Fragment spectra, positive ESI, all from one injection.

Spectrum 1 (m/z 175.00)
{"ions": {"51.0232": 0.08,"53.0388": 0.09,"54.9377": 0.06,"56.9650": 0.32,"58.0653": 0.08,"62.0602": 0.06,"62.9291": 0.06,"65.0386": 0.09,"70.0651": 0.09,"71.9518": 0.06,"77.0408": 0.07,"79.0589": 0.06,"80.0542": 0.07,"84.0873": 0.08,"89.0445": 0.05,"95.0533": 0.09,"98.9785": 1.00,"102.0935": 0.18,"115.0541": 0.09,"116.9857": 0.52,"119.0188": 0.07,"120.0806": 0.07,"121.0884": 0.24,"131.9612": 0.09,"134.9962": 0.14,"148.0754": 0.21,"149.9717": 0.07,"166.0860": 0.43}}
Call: Reads as inorganic or metal-containing ion. This scan alone may not settle the call. Confidence 0.78. tR 6.0 min.

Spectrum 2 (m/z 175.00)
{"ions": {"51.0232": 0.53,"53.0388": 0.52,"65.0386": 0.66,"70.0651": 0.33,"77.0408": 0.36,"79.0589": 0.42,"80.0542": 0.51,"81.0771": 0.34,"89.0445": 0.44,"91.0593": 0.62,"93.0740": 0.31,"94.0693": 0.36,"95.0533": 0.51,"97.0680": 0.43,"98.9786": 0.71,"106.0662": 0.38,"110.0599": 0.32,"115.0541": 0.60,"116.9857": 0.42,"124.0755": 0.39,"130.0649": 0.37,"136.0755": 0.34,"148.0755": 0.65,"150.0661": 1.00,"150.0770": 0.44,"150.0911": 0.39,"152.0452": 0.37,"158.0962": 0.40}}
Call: Reads as inorganic or metal-containing ion. This scan alone may not settle the call. Confidence 0.78. tR 7.4 min.

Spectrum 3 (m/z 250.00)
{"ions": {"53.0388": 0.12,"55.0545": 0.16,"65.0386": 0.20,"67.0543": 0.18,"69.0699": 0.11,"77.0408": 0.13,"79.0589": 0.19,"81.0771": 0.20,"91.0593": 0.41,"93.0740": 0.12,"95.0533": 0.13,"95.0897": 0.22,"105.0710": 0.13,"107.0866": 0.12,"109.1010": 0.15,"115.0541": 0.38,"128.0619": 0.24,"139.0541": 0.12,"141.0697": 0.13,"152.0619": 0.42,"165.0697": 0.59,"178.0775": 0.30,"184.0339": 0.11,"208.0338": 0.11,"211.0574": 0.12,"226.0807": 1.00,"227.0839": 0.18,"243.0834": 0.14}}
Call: Reads as siloxane background ion. This scan alone may not settle the call. Confidence 0.93. tR 15.2 min.

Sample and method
MS platform: Q Exactive HF-X
Material: urban dust reference material
Extract: water (water-soluble organic compounds)
Run type: standard
Project: MCOH LC-Orbitrap HRMS ESI+ WSOC Dataset
